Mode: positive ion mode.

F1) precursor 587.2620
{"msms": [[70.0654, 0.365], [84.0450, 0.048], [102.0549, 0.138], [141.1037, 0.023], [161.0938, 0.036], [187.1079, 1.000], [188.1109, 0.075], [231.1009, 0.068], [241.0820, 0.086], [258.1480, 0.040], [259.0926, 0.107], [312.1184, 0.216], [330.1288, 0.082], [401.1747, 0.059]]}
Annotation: Fragments with one fitting formula: 102.0549 C4H8NO2+, 70.0654 C4H8N+. Possible markers: 70.0654 (proline immonium). Retention time: 34 s.

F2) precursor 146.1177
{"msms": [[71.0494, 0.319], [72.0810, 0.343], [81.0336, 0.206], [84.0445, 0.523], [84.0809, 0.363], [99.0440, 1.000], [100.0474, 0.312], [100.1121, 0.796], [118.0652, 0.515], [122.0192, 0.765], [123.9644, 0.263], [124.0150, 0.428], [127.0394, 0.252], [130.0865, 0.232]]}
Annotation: Composition C7H16NO2+; not identified further. Some main peaks are unassigned, so the spectrum may be mixed. Retention time: 66 s.

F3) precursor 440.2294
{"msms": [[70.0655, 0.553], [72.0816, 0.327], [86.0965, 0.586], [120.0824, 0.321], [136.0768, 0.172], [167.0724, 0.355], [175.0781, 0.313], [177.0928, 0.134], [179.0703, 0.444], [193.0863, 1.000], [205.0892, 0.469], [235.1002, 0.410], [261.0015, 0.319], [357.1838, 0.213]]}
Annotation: Fragments with one fitting formula: 136.0768 C8H10NO+, 86.0965 C5H12N+, 72.0816 C4H10N+, 70.0655 C4H8N+. Possible markers: 136.0768 (tyrosine immonium), 86.0965 (leucine or isoleucine immonium), 70.0655 (proline immonium). Retention time: 126 s.

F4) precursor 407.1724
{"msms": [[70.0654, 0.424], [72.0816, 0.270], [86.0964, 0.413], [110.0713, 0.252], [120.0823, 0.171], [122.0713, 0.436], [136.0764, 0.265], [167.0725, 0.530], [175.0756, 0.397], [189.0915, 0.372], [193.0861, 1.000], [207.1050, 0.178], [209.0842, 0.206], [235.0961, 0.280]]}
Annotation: Fragments with one fitting formula: 136.0764 C8H10NO+, 86.0964 C5H12N+, 72.0816 C4H10N+, 70.0654 C4H8N+. Possible markers: 136.0764 (tyrosine immonium), 86.0964 (leucine or isoleucine immonium), 70.0654 (proline immonium). Retention time: 127 s.

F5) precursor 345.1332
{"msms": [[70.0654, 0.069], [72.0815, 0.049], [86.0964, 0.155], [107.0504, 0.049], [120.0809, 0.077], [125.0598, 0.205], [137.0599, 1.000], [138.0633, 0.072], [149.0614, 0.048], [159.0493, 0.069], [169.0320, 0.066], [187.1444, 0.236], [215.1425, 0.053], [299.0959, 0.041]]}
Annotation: Fragments with one fitting formula: 120.0809 C8H10N+, 86.0964 C5H12N+, 70.0654 C4H8N+. Possible markers: 86.0964 (leucine or isoleucine immonium). Retention time: 130 s.

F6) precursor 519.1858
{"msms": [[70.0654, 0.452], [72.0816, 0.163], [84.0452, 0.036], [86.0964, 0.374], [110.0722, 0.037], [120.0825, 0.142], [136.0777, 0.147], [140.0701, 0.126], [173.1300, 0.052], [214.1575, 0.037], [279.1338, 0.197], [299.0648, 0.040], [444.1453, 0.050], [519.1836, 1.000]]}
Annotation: Fragments with one fitting formula: 86.0964 C5H12N+, 84.0452 C4H6NO+, 72.0816 C4H10N+, 70.0654 C4H8N+. Possible markers: 86.0964 (leucine or isoleucine immonium), 70.0654 (proline immonium). Retention time: 132 s.

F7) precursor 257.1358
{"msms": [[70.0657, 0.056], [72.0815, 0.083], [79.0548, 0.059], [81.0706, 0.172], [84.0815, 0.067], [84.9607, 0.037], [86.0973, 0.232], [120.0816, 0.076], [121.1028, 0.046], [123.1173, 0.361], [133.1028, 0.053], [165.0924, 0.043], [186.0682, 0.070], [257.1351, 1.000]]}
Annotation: Fragments with one fitting formula: 81.0706 C6H9+, 79.0548 C6H7+. Retention time: 141 s.

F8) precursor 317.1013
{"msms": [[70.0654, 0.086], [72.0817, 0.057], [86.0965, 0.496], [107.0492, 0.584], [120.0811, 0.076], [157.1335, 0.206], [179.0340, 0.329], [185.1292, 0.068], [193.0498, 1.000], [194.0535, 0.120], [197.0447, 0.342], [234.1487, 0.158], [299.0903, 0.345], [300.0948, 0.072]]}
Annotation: Mass differences fit H2O to 299.0903. Fragments with one fitting formula: 120.0811 C8H10N+, 86.0965 C5H12N+, 72.0817 C4H10N+, 70.0654 C4H8N+. Possible markers: 86.0965 (leucine or isoleucine immonium). Candidate ion formulas, none certain: C12H18ClN4O4+, score 0.08. Retention time: 142 s.

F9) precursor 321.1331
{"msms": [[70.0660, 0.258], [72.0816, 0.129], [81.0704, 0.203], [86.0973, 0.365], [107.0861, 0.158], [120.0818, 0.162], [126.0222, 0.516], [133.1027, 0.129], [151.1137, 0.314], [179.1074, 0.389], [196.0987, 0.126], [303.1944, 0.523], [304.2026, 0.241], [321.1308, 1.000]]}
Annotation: Fragments with one fitting formula: 120.0818 C8H10N+, 107.0861 C8H11+, 86.0973 C5H12N+, 81.0704 C6H9+, 72.0816 C4H10N+, 70.0660 C4H8N+. Possible markers: 120.0818 (phenylalanine immonium), 86.0973 (leucine or isoleucine immonium), 70.0660 (proline immonium). Retention time: 162 s.

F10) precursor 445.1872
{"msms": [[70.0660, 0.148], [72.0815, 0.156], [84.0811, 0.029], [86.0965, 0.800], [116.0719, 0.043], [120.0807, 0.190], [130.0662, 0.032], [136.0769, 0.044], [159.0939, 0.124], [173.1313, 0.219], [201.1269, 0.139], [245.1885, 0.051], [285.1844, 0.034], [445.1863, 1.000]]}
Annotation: Fragments with one fitting formula: 136.0769 C8H10NO+, 120.0807 C8H10N+, 86.0965 C5H12N+, 72.0815 C4H10N+, 70.0660 C4H8N+. Possible markers: 120.0807 (phenylalanine immonium), 86.0965 (leucine or isoleucine immonium), 70.0660 (proline immonium). Retention time: 168 s.

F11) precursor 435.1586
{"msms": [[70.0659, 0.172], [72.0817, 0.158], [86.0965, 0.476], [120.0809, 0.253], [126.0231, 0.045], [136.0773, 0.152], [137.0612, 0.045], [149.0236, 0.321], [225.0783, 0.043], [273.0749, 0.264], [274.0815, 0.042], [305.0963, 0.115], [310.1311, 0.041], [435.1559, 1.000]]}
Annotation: Fragments with one fitting formula: 120.0809 C8H10N+, 86.0965 C5H12N+, 72.0817 C4H10N+, 70.0659 C4H8N+. Possible markers: 120.0809 (phenylalanine immonium), 86.0965 (leucine or isoleucine immonium), 70.0659 (proline immonium). Retention time: 169 s.

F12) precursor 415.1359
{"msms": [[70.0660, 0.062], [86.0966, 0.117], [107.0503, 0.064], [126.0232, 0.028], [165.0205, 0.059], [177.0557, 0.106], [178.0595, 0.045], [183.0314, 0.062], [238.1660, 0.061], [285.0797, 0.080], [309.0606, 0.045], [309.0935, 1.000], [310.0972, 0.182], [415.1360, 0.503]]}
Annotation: Fragments with one fitting formula: 107.0503 C7H7O+, 86.0966 C5H12N+, 70.0660 C4H8N+. Retention time: 185 s.

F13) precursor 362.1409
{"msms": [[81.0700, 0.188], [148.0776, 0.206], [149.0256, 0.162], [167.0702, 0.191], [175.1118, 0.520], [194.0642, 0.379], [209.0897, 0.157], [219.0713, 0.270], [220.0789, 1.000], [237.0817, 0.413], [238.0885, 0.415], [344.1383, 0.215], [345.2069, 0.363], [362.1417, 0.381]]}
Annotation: Fragments with one fitting formula: 81.0700 C6H9+. Retention time: 192 s.

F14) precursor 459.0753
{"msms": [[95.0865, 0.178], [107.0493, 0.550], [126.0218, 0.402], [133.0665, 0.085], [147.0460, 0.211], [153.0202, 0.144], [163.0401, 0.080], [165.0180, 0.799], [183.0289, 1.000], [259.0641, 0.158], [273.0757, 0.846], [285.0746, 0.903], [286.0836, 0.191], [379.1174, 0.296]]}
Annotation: Mass differences fit SO3 to 379.1174. Fragments with one fitting formula: 95.0865 C7H11+. Retention time: 223 s.

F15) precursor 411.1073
{"msms": [[107.0493, 0.999, "C7H7O+"], [123.0458, 0.181], [139.0393, 0.546, "C7H7O3+"], [153.0185, 0.333, "C7H5O4+"], [165.0184, 0.625, "C8H5O4+"], [166.0887, 0.279], [179.0340, 0.223, "C9H7O4+"], [183.0292, 1.000, "C8H7O5+"], [195.0297, 0.219, "C9H7O5+"], [259.0601, 0.250, "C14H11O5+"], [287.1389, 0.218], [299.0548, 0.199, "C16H11O6+"], [305.0648, 0.311, "C15H13O7+"], [317.0652, 0.909, "C16H13O7+ (C6H6O lost)"]]}
Annotation: [M+H]+ of C22H18O8; a weak lead is O=C1c2c(O)cc(O)c(Cc3ccc(O)cc3)c2OC(c2ccc(O)c(O)c2)C1O or something close to it. (p = 0.50). Retention time: 227 s.

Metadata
Organism: Mus musculus
Acquired on: Q-Exactive
Preparation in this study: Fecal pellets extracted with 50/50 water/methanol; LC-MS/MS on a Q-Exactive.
Run details: genotype: LDLR knockout; time: collection 7; treatment: intermittent hypoxia (IHH); extract: 50/50 water/methanol; material: feces; dose: 4 weeks; cage: 9; setting: In chamber; medium: high-fat diet; latitude and longitude as deposited: 32.84 N, 117.26 W
Data set: Mouse Fecal Metabolites
Repository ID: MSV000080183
